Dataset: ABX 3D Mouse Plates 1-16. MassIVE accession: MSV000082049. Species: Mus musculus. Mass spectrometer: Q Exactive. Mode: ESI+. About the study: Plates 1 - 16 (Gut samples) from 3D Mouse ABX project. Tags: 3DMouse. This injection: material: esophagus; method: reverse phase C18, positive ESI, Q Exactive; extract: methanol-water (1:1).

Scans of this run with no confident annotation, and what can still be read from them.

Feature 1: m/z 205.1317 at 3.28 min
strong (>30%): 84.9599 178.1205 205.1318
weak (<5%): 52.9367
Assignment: Best ion formula, uncertain: C10H18N2NaO+. A better scan would help confirm this. Estimated probability 0.84.
Fragment ions: m/z 205.1318 C10H18N2NaO+ precursor; m/z 178.1205 C9H17NNaO+ (loss of HCN)

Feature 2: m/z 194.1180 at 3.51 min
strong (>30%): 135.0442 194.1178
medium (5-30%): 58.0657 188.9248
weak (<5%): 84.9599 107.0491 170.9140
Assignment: Tentatively (4-carboxyphenyl)methyl-trimethylazanium, C[N+](C)(C)Cc1ccc(C(=O)O)cc1 (C11H16NO2, [M]+). Estimated probability 0.57.
Chance of each structure for C11H16NO2 [M]+: (4-carboxyphenyl)methyl-trimethylazanium, C[N+](C)(C)Cc1ccc(C(=O)O)cc1 0.57; (3-carboxyphenyl)methyl-trimethylazanium, C[N+](C)(C)Cc1cccc(C(=O)O)c1 0.06; other 0.37
Fragment ions: m/z 194.1178 C11H16NO2+ precursor; m/z 135.0442 C8H7O2+ (loss of C3H9N); m/z 58.0657 C3H8N+ (loss of C8H8O2)

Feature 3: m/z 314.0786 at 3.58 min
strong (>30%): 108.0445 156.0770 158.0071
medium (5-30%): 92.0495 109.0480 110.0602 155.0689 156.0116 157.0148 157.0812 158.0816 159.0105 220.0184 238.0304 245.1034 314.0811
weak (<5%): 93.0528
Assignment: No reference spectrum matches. Formula: undetermined. Fragments with one fitting formula: 158.0816 C7H12NO3+, 156.0770 C6H10N3O2+, 110.0602 C6H8NO+, 108.0445 C6H6NO+, 92.0495 C6H6N+.

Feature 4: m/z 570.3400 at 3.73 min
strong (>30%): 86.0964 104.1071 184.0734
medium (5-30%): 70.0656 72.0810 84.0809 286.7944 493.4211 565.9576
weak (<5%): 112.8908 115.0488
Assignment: Tentatively the lipid LPC 18:1;O3 (C26H52NO10P, [M+H]+). Estimated probability 0.92.
Fragment ions: m/z 184.0734 C5H15NO4P+; m/z 104.1071 C5H14NO+; m/z 86.0964 C5H12N+; m/z 84.0809 C5H10N+; m/z 72.0810 C4H10N+; m/z 70.0656 C4H8N+

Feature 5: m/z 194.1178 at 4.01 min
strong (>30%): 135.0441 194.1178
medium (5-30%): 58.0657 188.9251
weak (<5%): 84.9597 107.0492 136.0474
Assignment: Tentatively (4-carboxyphenyl)methyl-trimethylazanium, C[N+](C)(C)Cc1ccc(C(=O)O)cc1 (C11H16NO2, [M]+). Estimated probability 0.57.
Chance of each structure for C11H16NO2 [M]+: (4-carboxyphenyl)methyl-trimethylazanium, C[N+](C)(C)Cc1ccc(C(=O)O)cc1 0.57; (3-carboxyphenyl)methyl-trimethylazanium, C[N+](C)(C)Cc1cccc(C(=O)O)c1 0.06; other 0.37
Fragment ions: m/z 194.1178 C11H16NO2+ precursor; m/z 135.0441 C8H7O2+ (loss of C3H9N); m/z 107.0492 C7H7O+ (loss of C4H9NO); m/z 58.0657 C3H8N+ (loss of C8H8O2)

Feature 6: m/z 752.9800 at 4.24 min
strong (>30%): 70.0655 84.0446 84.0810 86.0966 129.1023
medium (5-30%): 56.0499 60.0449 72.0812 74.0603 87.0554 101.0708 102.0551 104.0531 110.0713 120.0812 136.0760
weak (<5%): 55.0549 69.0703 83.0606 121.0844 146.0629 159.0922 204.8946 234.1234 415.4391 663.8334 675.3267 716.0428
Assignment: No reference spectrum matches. Formula: undetermined. Fragments with one fitting formula: 136.0760 C8H10NO+, 129.1023 C6H13N2O+, 120.0812 C8H10N+, 110.0713 C5H8N3+, 102.0551 C4H8NO2+, 101.0708 C4H9N2O+, 87.0554 C3H7N2O+, 86.0966 C5H12N+, 84.0810 C5H10N+, 84.0446 C4H6NO+, 74.0603 C3H8NO+, 72.0812 C4H10N+, 70.0655 C4H8N+, 60.0449 C2H6NO+, 56.0499 C3H6N+. Commonly read as 136.0760 (tyrosine immonium), 120.0812 (phenylalanine immonium), 110.0713 (histidine immonium), though other structures fit.

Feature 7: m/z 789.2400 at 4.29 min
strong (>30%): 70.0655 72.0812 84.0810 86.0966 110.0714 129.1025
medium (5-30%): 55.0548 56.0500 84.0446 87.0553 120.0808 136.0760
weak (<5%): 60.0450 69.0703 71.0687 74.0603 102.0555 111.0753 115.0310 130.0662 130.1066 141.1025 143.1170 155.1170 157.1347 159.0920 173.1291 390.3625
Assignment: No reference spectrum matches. Formula: undetermined. Fragments with one fitting formula: 136.0760 C8H10NO+, 129.1025 C6H13N2O+, 120.0808 C8H10N+, 110.0714 C5H8N3+, 87.0553 C3H7N2O+, 86.0966 C5H12N+, 84.0810 C5H10N+, 84.0446 C4H6NO+, 72.0812 C4H10N+, 70.0655 C4H8N+, 56.0500 C3H6N+, 55.0548 C4H7+. Commonly read as 120.0808 (phenylalanine immonium), 110.0714 (histidine immonium), 86.0966 (leucine or isoleucine immonium), though other structures fit.

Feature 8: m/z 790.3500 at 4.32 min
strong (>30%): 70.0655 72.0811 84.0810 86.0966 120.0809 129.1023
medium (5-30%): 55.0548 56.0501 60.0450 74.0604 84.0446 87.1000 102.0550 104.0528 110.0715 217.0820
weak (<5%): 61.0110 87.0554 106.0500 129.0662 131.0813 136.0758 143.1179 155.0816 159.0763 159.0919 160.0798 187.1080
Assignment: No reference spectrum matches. Formula: undetermined. Fragments with one fitting formula: 129.1023 C6H13N2O+, 120.0809 C8H10N+, 110.0715 C5H8N3+, 102.0550 C4H8NO2+, 86.0966 C5H12N+, 84.0810 C5H10N+, 84.0446 C4H6NO+, 74.0604 C3H8NO+, 72.0811 C4H10N+, 70.0655 C4H8N+, 60.0450 C2H6NO+, 56.0501 C3H6N+, 55.0548 C4H7+. Commonly read as 120.0809 (phenylalanine immonium), 110.0715 (histidine immonium), 86.0966 (leucine or isoleucine immonium), though other structures fit.

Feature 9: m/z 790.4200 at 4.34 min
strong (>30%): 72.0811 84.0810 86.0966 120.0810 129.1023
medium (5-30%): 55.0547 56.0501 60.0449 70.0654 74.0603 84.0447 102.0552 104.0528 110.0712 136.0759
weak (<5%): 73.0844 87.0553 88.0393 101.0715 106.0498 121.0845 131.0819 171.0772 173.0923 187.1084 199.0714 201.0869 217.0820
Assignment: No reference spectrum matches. Formula: undetermined. Fragments with one fitting formula: 136.0759 C8H10NO+, 129.1023 C6H13N2O+, 120.0810 C8H10N+, 110.0712 C5H8N3+, 102.0552 C4H8NO2+, 86.0966 C5H12N+, 84.0810 C5H10N+, 84.0447 C4H6NO+, 74.0603 C3H8NO+, 72.0811 C4H10N+, 70.0654 C4H8N+, 60.0449 C2H6NO+, 56.0501 C3H6N+, 55.0547 C4H7+. Commonly read as 120.0810 (phenylalanine immonium), 110.0712 (histidine immonium), 86.0966 (leucine or isoleucine immonium), though other structures fit.

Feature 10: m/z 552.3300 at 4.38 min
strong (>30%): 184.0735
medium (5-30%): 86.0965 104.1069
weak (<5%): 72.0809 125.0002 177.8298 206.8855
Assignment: Tentatively the lipid LPC 18:2;O2 (C26H50NO9P, [M+H]+). Estimated probability 0.90.
Fragment ions: m/z 184.0735 C5H15NO4P+; m/z 104.1069 C5H14NO+; m/z 86.0965 C5H12N+

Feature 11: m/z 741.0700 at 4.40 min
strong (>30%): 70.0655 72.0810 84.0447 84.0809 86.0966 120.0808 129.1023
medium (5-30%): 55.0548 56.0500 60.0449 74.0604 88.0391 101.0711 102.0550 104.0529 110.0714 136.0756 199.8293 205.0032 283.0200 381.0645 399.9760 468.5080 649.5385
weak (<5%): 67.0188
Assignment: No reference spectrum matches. Formula: undetermined. Fragments with one fitting formula: 136.0756 C8H10NO+, 129.1023 C6H13N2O+, 120.0808 C8H10N+, 110.0714 C5H8N3+, 102.0550 C4H8NO2+, 101.0711 C4H9N2O+, 88.0391 C3H6NO2+, 86.0966 C5H12N+, 84.0809 C5H10N+, 84.0447 C4H6NO+, 74.0604 C3H8NO+, 72.0810 C4H10N+, 70.0655 C4H8N+, 60.0449 C2H6NO+, 56.0500 C3H6N+, 55.0548 C4H7+. Commonly read as 136.0756 (tyrosine immonium), 120.0808 (phenylalanine immonium), 110.0714 (histidine immonium), though other structures fit.

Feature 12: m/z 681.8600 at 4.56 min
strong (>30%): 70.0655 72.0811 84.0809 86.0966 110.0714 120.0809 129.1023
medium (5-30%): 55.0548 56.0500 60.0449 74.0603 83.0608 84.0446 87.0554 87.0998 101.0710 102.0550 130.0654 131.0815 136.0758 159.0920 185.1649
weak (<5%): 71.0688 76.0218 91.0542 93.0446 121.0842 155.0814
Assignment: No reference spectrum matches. Formula: undetermined. Fragments with one fitting formula: 159.0920 C10H11N2+, 136.0758 C8H10NO+, 131.0815 C5H11N2O2+, 130.0654 C9H8N+, 129.1023 C6H13N2O+, 120.0809 C8H10N+, 110.0714 C5H8N3+, 102.0550 C4H8NO2+, 101.0710 C4H9N2O+, 87.0554 C3H7N2O+, 86.0966 C5H12N+, 84.0809 C5H10N+, 84.0446 C4H6NO+, 83.0608 C4H7N2+, 74.0603 C3H8NO+, 72.0811 C4H10N+, 70.0655 C4H8N+, 60.0449 C2H6NO+, 56.0500 C3H6N+, 55.0548 C4H7+. Commonly read as 136.0758 (tyrosine immonium), 120.0809 (phenylalanine immonium), 110.0714 (histidine immonium), though other structures fit.

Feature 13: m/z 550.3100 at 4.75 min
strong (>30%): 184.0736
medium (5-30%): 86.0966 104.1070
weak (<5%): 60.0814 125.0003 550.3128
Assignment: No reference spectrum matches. Formula: undetermined. Fragments with one fitting formula: 104.1070 C5H14NO+, 86.0966 C5H12N+. Commonly read as 104.1070 (choline), though other structures fit.

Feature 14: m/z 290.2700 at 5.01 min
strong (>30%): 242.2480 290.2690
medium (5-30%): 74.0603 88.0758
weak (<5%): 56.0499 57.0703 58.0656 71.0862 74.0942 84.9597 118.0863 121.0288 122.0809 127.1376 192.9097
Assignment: C16H36NO3+; most likely C16H35NO3 as [M+H]+. No structure assigned. Estimated probability 0.88.
Chance of each structure for C16H35NO3 [M+H]+: N,N-bis(2-hydroxyethyl)dodecan-1-amine oxide, CCCCCCCCCCCC[N+]([O-])(CCO)CCO 0.49; other 0.51
Fragment ions: m/z 290.2690 C16H36NO3+ precursor; m/z 242.2480 C15H32NO+ (loss of CH4O2); m/z 122.0809 C4H12NO3+ (loss of C12H24); m/z 118.0863 C5H12NO2+ (loss of C11H24O); m/z 88.0758 C4H10NO+; m/z 74.0603 C3H8NO+; m/z 71.0862 C5H11+; m/z 58.0656 C3H8N+; m/z 57.0703 C4H9+; m/z 56.0499 C3H6N+

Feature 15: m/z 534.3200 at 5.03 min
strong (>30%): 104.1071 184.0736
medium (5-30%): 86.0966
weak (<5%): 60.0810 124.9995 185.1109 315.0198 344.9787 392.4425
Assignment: Likely the lipid PC 18:2 (C26H48NO8P, [M+H]+). Estimated probability 0.88.
Fragment ions: m/z 184.0736 C5H15NO4P+; m/z 104.1071 C5H14NO+; m/z 86.0966 C5H12N+

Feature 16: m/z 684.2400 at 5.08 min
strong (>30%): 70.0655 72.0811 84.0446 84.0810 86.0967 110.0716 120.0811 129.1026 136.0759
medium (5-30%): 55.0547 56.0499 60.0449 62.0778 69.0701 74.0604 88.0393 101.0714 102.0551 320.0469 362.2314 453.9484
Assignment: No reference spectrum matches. Formula: undetermined. Fragments with one fitting formula: 136.0759 C8H10NO+, 129.1026 C6H13N2O+, 120.0811 C8H10N+, 102.0551 C4H8NO2+, 101.0714 C4H9N2O+, 88.0393 C3H6NO2+, 86.0967 C5H12N+, 84.0810 C5H10N+, 84.0446 C4H6NO+, 74.0604 C3H8NO+, 72.0811 C4H10N+, 70.0655 C4H8N+, 69.0701 C5H9+, 60.0449 C2H6NO+, 56.0499 C3H6N+, 55.0547 C4H7+. Commonly read as 136.0759 (tyrosine immonium), 120.0811 (phenylalanine immonium), 86.0967 (leucine or isoleucine immonium), though other structures fit.

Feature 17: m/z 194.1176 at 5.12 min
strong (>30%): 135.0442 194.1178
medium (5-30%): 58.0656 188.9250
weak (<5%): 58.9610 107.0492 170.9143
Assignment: Tentatively (4-carboxyphenyl)methyl-trimethylazanium, C[N+](C)(C)Cc1ccc(C(=O)O)cc1 (C11H16NO2, [M]+). Estimated probability 0.57.
Chance of each structure for C11H16NO2 [M]+: (4-carboxyphenyl)methyl-trimethylazanium, C[N+](C)(C)Cc1ccc(C(=O)O)cc1 0.57; (3-carboxyphenyl)methyl-trimethylazanium, C[N+](C)(C)Cc1cccc(C(=O)O)c1 0.06; other 0.37
Fragment ions: m/z 194.1178 C11H16NO2+ precursor; m/z 135.0442 C8H7O2+ (loss of C3H9N); m/z 58.0656 C3H8N+ (loss of C8H8O2)

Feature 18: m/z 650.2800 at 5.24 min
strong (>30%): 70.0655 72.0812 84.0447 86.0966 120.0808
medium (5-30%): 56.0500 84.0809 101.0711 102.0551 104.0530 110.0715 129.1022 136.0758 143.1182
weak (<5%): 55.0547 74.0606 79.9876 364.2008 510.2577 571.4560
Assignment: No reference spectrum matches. Formula: undetermined. Fragments with one fitting formula: 143.1182 C7H15N2O+, 136.0758 C8H10NO+, 129.1022 C6H13N2O+, 120.0808 C8H10N+, 110.0715 C5H8N3+, 102.0551 C4H8NO2+, 101.0711 C4H9N2O+, 86.0966 C5H12N+, 84.0809 C5H10N+, 84.0447 C4H6NO+, 72.0812 C4H10N+, 70.0655 C4H8N+, 56.0500 C3H6N+. Commonly read as 136.0758 (tyrosine immonium), 120.0808 (phenylalanine immonium), 110.0715 (histidine immonium), though other structures fit.

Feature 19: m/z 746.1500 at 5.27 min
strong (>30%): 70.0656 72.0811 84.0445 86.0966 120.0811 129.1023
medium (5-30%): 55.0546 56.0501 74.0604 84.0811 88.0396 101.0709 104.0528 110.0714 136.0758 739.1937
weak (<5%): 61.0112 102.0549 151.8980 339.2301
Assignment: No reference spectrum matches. Formula: undetermined. Fragments with one fitting formula: 136.0758 C8H10NO+, 129.1023 C6H13N2O+, 120.0811 C8H10N+, 110.0714 C5H8N3+, 101.0709 C4H9N2O+, 88.0396 C3H6NO2+, 86.0966 C5H12N+, 84.0811 C5H10N+, 84.0445 C4H6NO+, 74.0604 C3H8NO+, 72.0811 C4H10N+, 70.0656 C4H8N+, 56.0501 C3H6N+, 55.0546 C4H7+. Commonly read as 136.0758 (tyrosine immonium), 120.0811 (phenylalanine immonium), 110.0714 (histidine immonium), though other structures fit.
